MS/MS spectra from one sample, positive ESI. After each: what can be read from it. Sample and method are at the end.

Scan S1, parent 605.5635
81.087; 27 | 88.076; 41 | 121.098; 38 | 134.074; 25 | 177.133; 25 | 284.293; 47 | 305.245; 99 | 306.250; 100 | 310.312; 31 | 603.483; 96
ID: Tentative composition C38H73N2O3+. Some main peaks are unassigned, so the spectrum may be mixed. RT 19.3 min.

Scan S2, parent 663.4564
191.179; 8 (C14H23+ (piece *c1ccc(C(C)(C)C)cc1C(C)(C)C)) | 387.287; 4 | 437.414; 5 (C32H53+) | 495.264; 14 (C30H40O4P+) | 551.326; 38 (C34H48O4P+) | 552.330; 12 | 607.389; 76 (C38H56O4P+ loss of C4H8) | 608.392; 35 | 609.391; 5 | 663.453; 100 (precursor)
ID: Likely Tris(2,4-di-tert-butylphenyl)phosphate, CC(C)(C)c1ccc(OP(=O)(Oc2ccc(C(C)(C)C)cc2C(C)(C)C)Oc2ccc(C(C)(C)C)cc2C(C)(C)C)c(C(C)(C)C)c1 (C42H63O4P, [M+H]+). Likely class: Organic phosphoric acids and derivatives. Confidence 0.85. RT 19.3 min.
Possible structures for C42H63O4P [M+H]+ (probability): Tris(2,4-di-tert-butylphenyl)phosphate, CC(C)(C)c1ccc(OP(=O)(Oc2ccc(C(C)(C)C)cc2C(C)(C)C)Oc2ccc(C(C)(C)C)cc2C(C)(C)C)c(C(C)(C)C)c1, p=85%; not listed, p=15%

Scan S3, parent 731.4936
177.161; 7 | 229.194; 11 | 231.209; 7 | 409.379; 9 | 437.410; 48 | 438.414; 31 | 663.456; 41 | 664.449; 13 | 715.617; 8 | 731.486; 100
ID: Unknown. RT 19.3 min.

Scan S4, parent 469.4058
95.086; 15 (C7H11+) | 123.116; 14 | 163.149; 18 | 191.179; 100 (C14H23+) | 205.195; 25 (C15H25+) | 219.209; 51 (C16H27+) | 409.382; 72 (C30H49+ loss of C2H4O2) | 410.381; 34 | 433.295; 25 | 469.401; 35 (precursor)
ID: C32H53O2+; most likely C32H52O2 as [M+H]+. No structure assigned. Likely class: Prenol lipids. Confidence 0.74. RT 19.4 min.
Possible structures for C32H52O2 [M+H]+ (probability): beta-amyrin acetate, CC(=O)OC1CCC2(C)C(CCC3(C)C2CC=C2C4CC(C)(C)CCC4(C)CCC23C)C1(C)C, p=7%; CC(=O)OC1CCC2(C)C(CCC3(C)C2CC=C2C4C(C)C(C)CCC4(C)CCC23C)C1(C)C, p=7%; not listed, p=86%

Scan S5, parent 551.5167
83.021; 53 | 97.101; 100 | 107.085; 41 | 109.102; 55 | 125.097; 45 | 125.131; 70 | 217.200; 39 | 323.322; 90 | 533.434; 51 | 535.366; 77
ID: Fragments with one fitting formula: 125.131 C9H17+, 107.085 C8H11+, 97.101 C7H13+. RT 19.4 min.

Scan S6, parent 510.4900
323.330; 100 (C22H43O+) | 324.333; 25 | 508.578; 23
ID: Tentative composition C32H64NO3+. Confidence 0.53. RT 19.4 min.

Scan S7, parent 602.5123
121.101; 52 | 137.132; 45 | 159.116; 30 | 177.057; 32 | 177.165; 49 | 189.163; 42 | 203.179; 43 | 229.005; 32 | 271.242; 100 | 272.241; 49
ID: Fragments with one fitting formula: 159.116 C12H15+, 137.132 C10H17+. RT 19.4 min.

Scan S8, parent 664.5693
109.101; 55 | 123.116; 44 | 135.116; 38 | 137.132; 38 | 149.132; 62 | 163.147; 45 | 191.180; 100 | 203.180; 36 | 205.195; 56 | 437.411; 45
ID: Candidate ion formulas, none certain: C44H74NO3+ (83% of fragment height). Assuming C44H74NO3+: peaks explained: 437.411 C32H53+, 205.195 C15H25+, 191.180 C14H23+, 163.147 C12H19+, 137.132 C10H17+, 109.101 C8H13+. RT 19.4 min.

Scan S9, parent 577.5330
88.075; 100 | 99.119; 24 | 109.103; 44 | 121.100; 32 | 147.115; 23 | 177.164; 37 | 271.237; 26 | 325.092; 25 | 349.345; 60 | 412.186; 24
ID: Fragments with one fitting formula: 88.075 C4H10NO+. RT 19.5 min.

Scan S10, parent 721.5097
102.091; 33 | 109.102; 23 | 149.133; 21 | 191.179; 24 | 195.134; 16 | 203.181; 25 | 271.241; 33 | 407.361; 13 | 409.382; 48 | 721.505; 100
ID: No confident match or formula. RT 19.5 min.

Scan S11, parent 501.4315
147.044; 31 (C9H7O2+) | 165.055; 100 (C9H9O3+) | 166.057; 11 | 501.430; 13 (precursor)
ID: [M+H]+ of C33H56O3; probably tetracosyl 3-(4-hydroxyphenyl)prop-2-enoate, CCCCCCCCCCCCCCCCCCCCCCCCOC(=O)C=Cc1ccc(O)cc1 or a near isomer. Likely class: Cinnamic acids and derivatives. Confidence 0.71. RT 19.5 min.
Possible structures for C33H56O3 [M+H]+ (probability): tetracosyl 3-(4-hydroxyphenyl)prop-2-enoate, CCCCCCCCCCCCCCCCCCCCCCCCOC(=O)C=Cc1ccc(O)cc1, p=71%; not listed, p=29%

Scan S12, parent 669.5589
109.103; 26 | 123.115; 31 | 135.115; 28 | 137.132; 25 (C10H17+) | 147.118; 40 | 191.181; 43 | 203.178; 100 (C15H23+) | 204.185; 41 (C15H24+•) | 409.386; 37 | 425.372; 30 (C25H49N2O3+)
ID: Tentative composition C42H73N2O4+. Likely class: Prenol lipids. Confidence 0.63. RT 19.6 min.

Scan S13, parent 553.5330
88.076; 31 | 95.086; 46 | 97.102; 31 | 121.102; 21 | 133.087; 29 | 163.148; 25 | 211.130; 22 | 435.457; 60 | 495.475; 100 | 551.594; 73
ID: Composition C34H69N2O3+; not identified further. This ion alone may not settle the call. RT 19.6 min.

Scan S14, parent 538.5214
83.086; 17 | 95.086; 18 (C7H11+) | 97.101; 38 (C7H13+) | 111.116; 26 (C8H15+) | 137.133; 19 | 169.123; 19 | 281.298; 17 | 299.306; 17 | 351.362; 100 (C24H47O+) | 352.364; 26
ID: Tentative composition C34H68NO3+. Confidence 0.79. RT 19.6 min.

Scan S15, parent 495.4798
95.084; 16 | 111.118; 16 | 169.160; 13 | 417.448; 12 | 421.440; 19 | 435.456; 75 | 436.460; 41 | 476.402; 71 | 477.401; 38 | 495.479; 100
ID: Mass differences fit C2H4O2 to 435.456. Fragments with one fitting formula: 95.084 C7H11+. RT 19.6 min.

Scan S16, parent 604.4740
83.086; 6 (C6H11+) | 107.049; 32 (C7H7O+) | 163.148; 5 (C12H19+) | 175.110; 7 | 177.127; 100 (C12H17O+) | 178.131; 12 | 191.179; 14 (C14H23+) | 327.193; 21 (C21H27O3+) | 367.224; 7 (C24H31O3+) | 587.448; 5
ID: Tentative composition C40H62NO3+. Confidence 0.63. RT 19.7 min.

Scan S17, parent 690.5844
137.131; 57 (C10H17+) | 149.132; 65 | 163.149; 51 | 191.107; 55 (C12H15O2+) | 191.179; 100 (C14H23+) | 205.195; 59 (C15H25+) | 219.138; 51 (C14H19O2+) | 413.304; 75 (C27H41O3+) | 673.556; 77 (C46H73O3+ loss of NH3) | 690.582; 52 (precursor)
ID: C46H76NO3+; most likely C46H72O3 as [M+NH4]+. No structure assigned. Likely class: Prenol lipids. Confidence 0.81. RT 19.7 min.
Possible structures for C46H72O3 [M+NH4]+ (probability): CCCCCC=CCC=CCCCCCCCC(=O)Oc1cc2c(c(C)c1C)OC(C)(CCC=C(C)CCC=C(C)CCC=C(C)C)CC2 (in silico), p=11%; CCCCCC=CCC=CCCCCCCCC(=O)Oc1cc(C)c2c(c1C)CCC(C)(CCC=C(C)CCC=C(C)CCC=C(C)C)O2 (in silico), p=4%; not listed, p=85%

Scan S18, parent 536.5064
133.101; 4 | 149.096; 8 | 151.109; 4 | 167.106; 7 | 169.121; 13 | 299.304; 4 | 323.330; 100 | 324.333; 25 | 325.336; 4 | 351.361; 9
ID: Candidate ion formulas, none certain: C34H66NO3+ (54% of fragment height). The first would be C34H65NO3 as [M+H]+. Assuming C34H66NO3+: fragment formulas: 351.361 C24H47O+, 323.330 C22H43O+, 169.121 C10H17O2+, 167.106 C10H15O2+, 149.096 C10H13O+, 133.101 C10H13+. RT 19.7 min.

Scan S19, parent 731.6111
88.076; 100 (C4H10NO+) | 191.177; 21 | 229.195; 15 (C17H25+) | 289.214; 16 (C19H29O2+) | 307.228; 88 (C22H29N+•) | 325.239; 29 (C22H31NO+•) | 409.381; 38 (C30H49+) | 437.414; 52 (C32H53+) | 438.412; 39 | 715.626; 24
ID: Tentative composition C48H79N2O3+. This ion alone may not settle the call. Confidence 0.79. RT 19.8 min.

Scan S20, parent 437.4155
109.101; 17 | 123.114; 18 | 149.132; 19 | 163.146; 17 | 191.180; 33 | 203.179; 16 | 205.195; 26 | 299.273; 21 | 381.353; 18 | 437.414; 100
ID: Fragments with one fitting formula: 109.101 C8H13+. RT 19.8 min.

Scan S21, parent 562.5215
149.130; 3 | 177.127; 12 (C12H17O+) | 349.346; 100 (C24H45O+) | 350.350; 25 | 351.360; 9 (C24H47O+) | 377.381; 4 | 547.439; 5
ID: Tentative composition C36H68NO3+. Confidence 0.59. RT 19.8 min.

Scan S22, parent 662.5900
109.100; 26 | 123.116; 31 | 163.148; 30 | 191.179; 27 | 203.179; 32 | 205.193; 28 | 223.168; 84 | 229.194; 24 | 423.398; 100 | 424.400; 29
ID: Candidate ion formulas, none certain: C45H76NO2+ (78% of fragment height). The first would be C45H72O2 as [M+NH4]+. Assuming C45H76NO2+: assigned ions: 423.398 C31H51+, 229.194 C17H25+, 223.168 C14H23O2+, 203.179 C15H23+, 191.179 C14H23+, 163.148 C12H19+, 109.100 C8H13+. RT 19.8 min.

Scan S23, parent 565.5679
281.293; 31 (C18H37N2+) | 282.279; 33 (C18H36NO+) | 299.305; 52 (C18H39N2O+) | 300.308; 10 | 309.326; 27 (C20H41N2+) | 310.313; 28 | 311.313; 6 | 327.336; 44 (C20H43N2O+) | 328.340; 8 | 565.566; 100 (precursor)
ID: [M+H]+ of C36H72N2O2; probably N-[2-(hexadecanoylamino)ethyl]octadecanamide, CCCCCCCCCCCCCCCCCC(=O)NCCNC(=O)CCCCCCCCCCCCCCC or a near isomer. Confidence 0.70. RT 19.9 min.
Possible structures for C36H72N2O2 [M+H]+ (probability): N-[2-(hexadecanoylamino)ethyl]octadecanamide, CCCCCCCCCCCCCCCCCC(=O)NCCNC(=O)CCCCCCCCCCCCCCC, p=70%; not listed, p=30%

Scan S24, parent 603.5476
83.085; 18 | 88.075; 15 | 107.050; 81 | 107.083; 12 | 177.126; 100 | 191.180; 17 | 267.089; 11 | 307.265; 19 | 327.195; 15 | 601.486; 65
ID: Fragments with one fitting formula: 107.050 C7H7O+, 88.075 C4H10NO+, 83.085 C6H11+. RT 19.9 min.

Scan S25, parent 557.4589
137.058; 4 | 145.028; 4 (C9H5O2+) | 177.054; 100 (C10H9O3+) | 178.057; 10 | 195.065; 88 (C10H11O4+) | 196.068; 9 | 555.555; 5 | 557.456; 10 (precursor)
ID: Tentative composition C36H61O4+. Likely class: Cinnamic acids and derivatives. Confidence 0.89. RT 19.9 min.

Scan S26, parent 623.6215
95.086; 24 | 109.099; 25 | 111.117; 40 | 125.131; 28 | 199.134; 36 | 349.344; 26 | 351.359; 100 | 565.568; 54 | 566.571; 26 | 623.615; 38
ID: Fragments with one fitting formula: 125.131 C9H17+. RT 19.9 min.

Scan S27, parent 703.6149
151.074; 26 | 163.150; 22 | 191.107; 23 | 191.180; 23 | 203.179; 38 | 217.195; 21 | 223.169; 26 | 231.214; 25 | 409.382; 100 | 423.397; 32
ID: Candidate ion formulas, none certain: C47H79N2O2+ (69% of fragment height). RT 19.9 min.

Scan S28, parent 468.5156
97.100; 3 | 111.116; 3 | 451.487; 100 (C31H63O+ loss of NH3) | 452.490; 37 | 453.493; 6 | 466.496; 14
ID: C31H66NO+; most likely C31H62O as [M+NH4]+. No structure assigned. A better scan would help confirm this. Confidence 0.76. RT 20.0 min.

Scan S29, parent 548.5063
107.049; 44 (C7H7O+) | 149.060; 100 (C9H9O2+) | 150.062; 9 | 163.112; 12 (C11H15O+) | 167.070; 96 (C9H11O3+) | 168.072; 11 | 419.351; 88 (C27H47O3+) | 420.355; 26 | 475.414; 47 (C31H55O3+ loss of C4H11N) | 476.419; 17
ID: [M+NH4]+ of C35H62O3; probably Irganox 1076, CCCCCCCCCCCCCCCCCCOC(=O)CCc1cc(C(C)(C)C)c(O)c(C(C)(C)C)c1 or a near isomer. Likely class: Fatty Acyls. Confidence 0.72. RT 20.0 min.
Possible structures for C35H62O3 [M+NH4]+ (probability): Irganox 1076, CCCCCCCCCCCCCCCCCCOC(=O)CCc1cc(C(C)(C)C)c(O)c(C(C)(C)C)c1, p=72%; octadecyl 3-(2,3-ditert-butyl-4-hydroxyphenyl)propanoate, CCCCCCCCCCCCCCCCCCOC(=O)CCc1ccc(O)c(C(C)(C)C)c1C(C)(C)C, p=5%; not listed, p=23%

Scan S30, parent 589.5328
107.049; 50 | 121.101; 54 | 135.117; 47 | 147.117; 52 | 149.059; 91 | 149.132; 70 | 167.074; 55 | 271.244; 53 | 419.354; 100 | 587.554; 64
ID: Fragments with one fitting formula: 107.049 C7H7O+. RT 20.0 min.

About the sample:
Source: Euphorbia hirta
MS platform: Maxis II q-TOF
Preparation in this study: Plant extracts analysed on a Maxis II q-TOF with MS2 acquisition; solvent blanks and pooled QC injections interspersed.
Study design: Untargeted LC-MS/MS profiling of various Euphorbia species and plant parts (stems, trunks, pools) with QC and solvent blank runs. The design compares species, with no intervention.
Material: stem
Data set: Various plant parts
Tags: Euphorbia, LC-MS
Accession: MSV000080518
